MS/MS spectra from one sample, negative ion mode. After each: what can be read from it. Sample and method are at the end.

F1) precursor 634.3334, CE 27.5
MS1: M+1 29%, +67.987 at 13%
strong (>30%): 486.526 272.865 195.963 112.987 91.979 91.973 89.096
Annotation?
Tentative composition C30H53NO11P-. This ion alone may not settle the call. Much of the strong signal is not assigned to this ion. tR 3.3 min.

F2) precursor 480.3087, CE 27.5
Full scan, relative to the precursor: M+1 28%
strong (>30%): 255.233 [C16H31O2-]
medium (5-30%): 480.309 [precursor] 224.070 [C7H15NO5P-]
Annotation?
Likely formula C23H48NO7P ([M-H]-, ion C23H47NO7P-). Likely class: Glycerophospholipids. tR 3.3 min.
Structure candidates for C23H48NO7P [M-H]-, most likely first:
  CCCCCCCCCCCCCCCC(=O)OCC(O)COP(=O)(O)OCCN(C)C, p=0.30
  not listed, p=0.70

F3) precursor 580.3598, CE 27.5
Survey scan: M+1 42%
strong (>30%): 281.249 [C18H33O2-]
medium (5-30%): 506.322 224.070 [C7H15NO5P-] 91.973 59.014 [C2H3O2-]
weak (<5%): 536.380 505.795 247.097 162.923 153.844 134.907
Identity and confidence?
A weak lead: LPC 18:1, C26H52NO7P, [M+CH3COO]-. tR 3.3 min.

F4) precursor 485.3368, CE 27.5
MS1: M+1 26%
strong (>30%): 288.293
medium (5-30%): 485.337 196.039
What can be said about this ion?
Formula candidates: C22H50N2O7P- (score 0.48, explains 100%). tR 3.4 min.

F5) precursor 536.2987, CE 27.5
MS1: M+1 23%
strong (>30%): 281.249 [C18H33O2-]
medium (5-30%): 536.303 [precursor] 281.278 152.997 [C3H6O5P-] 91.975
weak (<5%): 205.777 154.010 91.900
What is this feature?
Tentatively CCCCCCCCC=CCCCCCCCC(=O)OCC(O)COP(=O)(O)OCC(N)C(=O)OC or a related isomer (C25H48NO9P, [M-H]-). Likely class: Glycerophospholipids. tR 3.5 min.
Structure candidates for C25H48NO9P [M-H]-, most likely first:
  CCCCCCCCC=CCCCCCCCC(=O)OCC(O)COP(=O)(O)OCC(N)C(=O)OC, p=0.35
  CCCCCCCCC=CCCCCCCCC(=O)OC(COC)COP(=O)(O)OCC(N)C(=O)O, p=0.08
  CCCCCCCCC=CCCCCCCCC(=O)OCC(COC)OP(=O)(O)OCC(N)C(=O)O, p=0.07
  CCCCCCCCC=CCCCCCCCC(=O)OCC(COP(=O)(O)OCC(N)C(=O)O)OC, p=0.05
  not listed, p=0.45

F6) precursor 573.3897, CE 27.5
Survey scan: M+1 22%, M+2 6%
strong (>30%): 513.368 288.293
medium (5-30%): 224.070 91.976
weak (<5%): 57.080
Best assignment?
Precursor loses C2H4O2 to 513.368. Formula candidates: C33H53N2O6- (score 0.24, explains 92%). tR 3.5 min.

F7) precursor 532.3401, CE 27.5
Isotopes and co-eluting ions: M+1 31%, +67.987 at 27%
strong (>30%): 307.265 [C20H35O2-]
medium (5-30%): 224.070 [C7H15NO5P-]
weak (<5%): 532.336 91.977
Which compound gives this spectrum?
Likely formula C27H52NO7P ([M-H]-, ion C27H51NO7P-). Likely class: Glycerophospholipids. tR 3.6 min.
Structure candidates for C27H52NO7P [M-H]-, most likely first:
  CCCCCC=CCC=CCCCCCCCCCC(=O)OCC(O)COP(=O)(O)OCCN(C)C (in silico), p=0.20
  not listed, p=0.80

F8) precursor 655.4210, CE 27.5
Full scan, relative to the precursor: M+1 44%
strong (>30%): 655.421 [precursor] 437.255 [C24H37O7-] 347.224 [C21H31O4-] 277.181 [C17H25O3-] 59.014 [C2H3O2-]
medium (5-30%): 521.937 177.078 [C7H13O5-] 91.978 91.972 61.088
What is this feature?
Tentatively CC(C)(C)c1cc(CCC(=O)OCC(CO)(CO)COC(=O)CCc2cc(C(C)(C)C)c(O)c(C(C)(C)C)c2)cc(C(C)(C)C)c1O or a related isomer (C39H60O8, [M-H]-). Likely class: Benzene and substituted derivatives. tR 3.6 min.
Structure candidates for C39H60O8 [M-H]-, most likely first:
  CC(C)(C)c1cc(CCC(=O)OCC(CO)(CO)COC(=O)CCc2cc(C(C)(C)C)c(O)c(C(C)(C)C)c2)cc(C(C)(C)C)c1O, p=0.49
  not listed, p=0.51

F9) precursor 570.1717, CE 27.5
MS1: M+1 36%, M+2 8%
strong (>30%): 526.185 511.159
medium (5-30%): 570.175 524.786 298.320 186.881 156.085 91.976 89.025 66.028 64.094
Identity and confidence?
Precursor loses CO2 to 526.185. By mass alone: 89.025 C3H5O3-. tR 3.7 min.

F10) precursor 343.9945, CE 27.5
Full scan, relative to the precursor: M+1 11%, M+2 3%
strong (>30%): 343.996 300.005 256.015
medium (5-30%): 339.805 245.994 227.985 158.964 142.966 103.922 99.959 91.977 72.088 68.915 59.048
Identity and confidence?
Precursor loses CO2 to 300.005. Formula candidates: C8H12NO10P2- (score 0.61, explains 65%). Top candidate: [M-H]- of C8H13NO10P2. If C8H12NO10P2-: peaks explained: 300.005 C7H12NO8P2-, 256.015 C6H12NO6P2-, 245.994 C4H10NO7P2-, 227.985 C4H8NO6P2-, 142.966 CH5O4P2-. tR 3.7 min.

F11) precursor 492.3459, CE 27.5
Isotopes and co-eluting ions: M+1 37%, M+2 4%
strong (>30%): 492.346 [precursor]
medium (5-30%): 403.262 [C21H40O5P- loss of C4H11NO] 295.264 [C19H35O2- loss of C6H16NO4P] 168.044 [C4H11NO4P-] 91.978 91.973 78.959 [O3P-]
weak (<5%): 462.024 298.350 [C20H44N- loss of C5H7O6P] 174.923 166.946
Which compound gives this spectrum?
Tentative composition C25H51NO6P-. tR 3.8 min.
Structure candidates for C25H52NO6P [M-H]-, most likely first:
  CCCCCCCCC=CCCCCCCCCOCC(O)COP(=O)(O)OCCN(C)C, p=0.26
  not listed, p=0.74

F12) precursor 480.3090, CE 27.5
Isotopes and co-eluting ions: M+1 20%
strong (>30%): 255.233 [C16H31O2-]
medium (5-30%): 224.069 [C7H15NO5P-]
weak (<5%): 480.312 [precursor] 283.266 255.206 91.974
Which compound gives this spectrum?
Likely formula C23H48NO7P ([M-H]-, ion C23H47NO7P-). Likely class: Glycerophospholipids. tR 3.8 min.
Structure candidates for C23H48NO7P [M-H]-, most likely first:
  CCCCCCCCCCCCCCCC(=O)OCC(O)COP(=O)(O)OCCN(C)C, p=0.30
  not listed, p=0.70

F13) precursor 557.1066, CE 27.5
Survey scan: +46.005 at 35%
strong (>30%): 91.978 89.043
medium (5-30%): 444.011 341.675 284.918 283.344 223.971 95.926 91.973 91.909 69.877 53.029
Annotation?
Likely inorganic or metal-containing ion. tR 3.9 min.

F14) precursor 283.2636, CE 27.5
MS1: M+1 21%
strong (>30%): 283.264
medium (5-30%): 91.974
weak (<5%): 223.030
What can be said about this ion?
Tentative composition C18H35O2-. A better scan would help confirm this. tR 3.9 min.

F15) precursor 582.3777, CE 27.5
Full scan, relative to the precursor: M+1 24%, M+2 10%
strong (>30%): 283.264 [C18H35O2-]
medium (5-30%): 508.341 [C25H51NO7P- loss of C3H6O2] 224.070 [C7H15NO5P-] 59.014 [C2H3O2-]
weak (<5%): 91.976
Annotation?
Probably LPC 18:0, C26H54NO7P, as [M+CH3COO]-. tR 4.0 min.

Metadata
Organism or sample type: Mus musculus
Acquired on: Thermo Q Exactive Orbitrap
Material: blood plasma
Medium: high-fat diet
Treatment: vehicle
Sample: diet: HFD; chromatography: Reversed phase; Thermo Acclaim C30 (150 x 2.1mm,3um); sample source: Plasma
Dataset: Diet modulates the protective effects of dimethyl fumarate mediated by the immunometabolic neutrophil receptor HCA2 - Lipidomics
